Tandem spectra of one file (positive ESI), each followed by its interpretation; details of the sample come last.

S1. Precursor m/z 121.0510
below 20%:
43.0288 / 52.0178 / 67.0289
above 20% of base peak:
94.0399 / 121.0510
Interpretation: Likely Purine, c1ncc2nc[nH]c2n1 (C5H4N4, [M+H]+). RT 156 s.
Candidates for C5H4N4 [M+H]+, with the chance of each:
  Purine, c1ncc2nc[nH]c2n1, p=86%
  none of these, p=14%

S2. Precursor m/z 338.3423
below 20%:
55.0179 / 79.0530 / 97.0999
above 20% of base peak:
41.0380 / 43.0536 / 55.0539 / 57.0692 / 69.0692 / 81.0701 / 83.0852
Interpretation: Likely formula C22H43NO ([M+H]+, ion C22H44NO+). RT 226 s.

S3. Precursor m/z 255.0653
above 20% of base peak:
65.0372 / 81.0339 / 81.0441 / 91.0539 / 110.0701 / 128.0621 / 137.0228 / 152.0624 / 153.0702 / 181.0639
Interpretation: Candidate ion formulas, none certain: C9H12N4O3P+ (score 0.31, explains 74%). Precursor loses C2H2O3 to 181.0639. Fragments with one fitting formula: 91.0539 C7H7+, 81.0441 C4H5N2+, 81.0339 C5H5O+. Often a marker: 91.0539 (benzyl or tropylium); isomers are possible. RT 434 s.

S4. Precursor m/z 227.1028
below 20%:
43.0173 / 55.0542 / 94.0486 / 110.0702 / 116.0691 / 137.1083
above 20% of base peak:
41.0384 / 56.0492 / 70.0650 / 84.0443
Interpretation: Likely formula C10H14N2O4 ([M+H]+, ion C10H15N2O4+). RT 542 s.

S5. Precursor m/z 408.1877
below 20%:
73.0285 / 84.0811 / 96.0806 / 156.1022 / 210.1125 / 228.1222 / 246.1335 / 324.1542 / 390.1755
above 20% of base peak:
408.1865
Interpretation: Ion formula probably C17H30NO10+. RT 647 s.

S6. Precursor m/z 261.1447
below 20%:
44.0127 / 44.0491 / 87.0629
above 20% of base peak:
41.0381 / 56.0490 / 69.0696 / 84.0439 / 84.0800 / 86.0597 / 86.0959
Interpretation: Likely formula C11H20N2O5 ([M+H]+, ion C11H21N2O5+). RT 800 s.
Candidates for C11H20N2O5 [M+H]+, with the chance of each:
  gamma-Glu-Ile, CCC(C)C(NC(=O)CCC(N)C(=O)O)C(=O)O, p=10%
  2-[[(4S)-4-amino-4-carboxybutanoyl]amino]hexanoic acid, CCCCC(NC(=O)CCC(N)C(=O)O)C(=O)O, p=6%
  none of these, p=84%

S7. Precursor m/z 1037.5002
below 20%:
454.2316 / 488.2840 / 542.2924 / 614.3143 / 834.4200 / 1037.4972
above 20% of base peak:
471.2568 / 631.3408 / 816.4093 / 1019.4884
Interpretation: Likely (NAG)(NAM)-AqKAA[3-NH2-A], CC(=O)NC1C(OC2C(CO)OC(O)C(NC(C)=O)C2OC(C)C(=O)NC(C)C(=O)NC(CCC(=O)NC(CCCCNC(=O)C(C)N)C(=O)NC(C)C(=O)NC(C)C(=O)O)C(N)=O)OC(CO)C(O)C1O or a close isomer (C42H72N10O20, [M+H]+). RT 847 s.
Candidates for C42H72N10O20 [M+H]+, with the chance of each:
  (NAG)(NAM)-AqKAA[3-NH2-A], CC(=O)NC1C(OC2C(CO)OC(O)C(NC(C)=O)C2OC(C)C(=O)NC(C)C(=O)NC(CCC(=O)NC(CCCCNC(=O)C(C)N)C(=O)NC(C)C(=O)NC(C)C(=O)O)C(N)=O)OC(CO)C(O)C1O, p=22%
  CC(=O)NC1C(OC2C(CO)OC(O)C(NC(C)=O)C2OC(C)C(=O)NC(C)C(=O)NC(CCC(=O)NC(CCCCNC(=O)C(C)NC(=O)C(C)N)C(=O)NC(C)C(=O)O)C(N)=O)OC(CO)C(O)C1O, p=9%
  none of these, p=69%

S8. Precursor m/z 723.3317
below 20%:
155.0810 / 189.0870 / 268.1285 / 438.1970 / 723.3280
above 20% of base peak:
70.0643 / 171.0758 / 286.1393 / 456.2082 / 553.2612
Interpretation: Likely formula C31H46N8O12 ([M+H]+, ion C31H47N8O12+). RT 851 s.
Candidates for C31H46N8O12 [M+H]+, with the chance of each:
  O=C(O)CNC(=O)C1CC(O)CN1C(=O)C1CCCN1C(=O)CNC(=O)C1CC(O)CN1C(=O)C1CCCN1C(=O)CNC(=O)C1CC(O)CN1 (in silico), p=16%
  none of these, p=84%

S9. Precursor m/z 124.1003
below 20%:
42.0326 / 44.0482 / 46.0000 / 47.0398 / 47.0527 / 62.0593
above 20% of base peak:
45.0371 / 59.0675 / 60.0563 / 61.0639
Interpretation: No annotation. RT 856 s.

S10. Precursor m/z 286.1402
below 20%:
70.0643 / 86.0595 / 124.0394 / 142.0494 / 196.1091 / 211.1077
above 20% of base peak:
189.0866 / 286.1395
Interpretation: Likely O=C(O)CNC(=O)C1CC(O)CN1C(=O)C1CCCN1 or a close isomer (C12H19N3O5, [M+H]+). RT 942 s.
Candidates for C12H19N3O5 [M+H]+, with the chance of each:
  O=C(O)CNC(=O)C1CC(O)CN1C(=O)C1CCCN1, p=70%
  none of these, p=30%

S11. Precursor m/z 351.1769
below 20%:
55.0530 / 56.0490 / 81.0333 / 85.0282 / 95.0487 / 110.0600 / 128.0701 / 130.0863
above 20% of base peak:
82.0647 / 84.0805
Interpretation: Likely formula C14H26N2O8 ([M+H]+, ion C14H27N2O8+). RT 1056 s.

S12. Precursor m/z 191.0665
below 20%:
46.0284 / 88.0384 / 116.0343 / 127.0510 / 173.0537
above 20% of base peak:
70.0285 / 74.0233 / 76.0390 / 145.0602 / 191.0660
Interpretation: [M+H]+ of C6H10N2O5; best candidate, uncertain: H-ASP(GLY-OH)-OH, NC(CC(=O)NCC(=O)O)C(=O)O. Class: Carboxylic acids and derivatives. RT 1088 s.
Candidates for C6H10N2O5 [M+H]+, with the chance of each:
  H-ASP(GLY-OH)-OH, NC(CC(=O)NCC(=O)O)C(=O)O, p=55%
  NC(CC(=O)O)C(=O)NCC(=O)O, p=8%
  none of these, p=37%

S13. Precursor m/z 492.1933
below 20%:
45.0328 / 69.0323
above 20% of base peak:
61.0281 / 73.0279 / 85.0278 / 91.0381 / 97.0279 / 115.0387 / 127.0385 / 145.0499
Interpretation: [M+NH4]+ of C17H30O15; a weak lead is OCC1OC(OC2OC(COC3OCC(O)C(O)C3O)C(O)C(O)C2O)C(O)C(O)C1O or something close to it. RT 1115 s.
Candidates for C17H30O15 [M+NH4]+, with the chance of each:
  OCC1OC(OC2C(O)OC(COC3OCC(O)C(O)C3O)C(O)C2O)C(O)C(O)C1O, p=9%
  OCC1OC(OC2OC(COC3OCC(O)C(O)C3O)C(O)C(O)C2O)C(O)C(O)C1O, p=8%
  OCC1OC(OC2C(COC3OCC(O)C(O)C3O)OC(O)C(O)C2O)C(O)C(O)C1O, p=6%
  OCC1OC(OC2C(O)C(CO)OC(O)C2OC2OCC(O)C(O)C2O)C(O)C(O)C1O, p=4%
  none of these, p=73%

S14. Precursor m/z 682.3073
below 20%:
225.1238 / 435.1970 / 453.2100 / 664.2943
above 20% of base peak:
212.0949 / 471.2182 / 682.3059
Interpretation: Candidate ion formulas, none certain: C37H50NO7P2+ (score 0.08, explains 100%). RT 1378 s.

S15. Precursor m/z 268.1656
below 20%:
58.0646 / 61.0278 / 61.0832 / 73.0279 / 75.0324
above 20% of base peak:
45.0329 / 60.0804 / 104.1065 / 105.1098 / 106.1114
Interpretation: Candidate ion formulas, none certain: C13H22N3O3+ (score 0.47, explains 68%). Precursor loses C6H10O5 to 106.1114. Fragments with one fitting formula: 104.1065 C5H14NO+, 73.0279 C3H5O2+, 61.0278 C2H5O2+, 60.0804 C3H10N+, 58.0646 C3H8N+, 45.0329 C2H5O+. Often a marker: 104.1065 (choline); isomers are possible. RT 1381 s.

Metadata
Organism or sample type: Mus musculus
Acquired on: Agilent 6545 series quadrupole
Run details: time: day 9; material: feces; strain: C57BL/6; mouse group: A
Dataset: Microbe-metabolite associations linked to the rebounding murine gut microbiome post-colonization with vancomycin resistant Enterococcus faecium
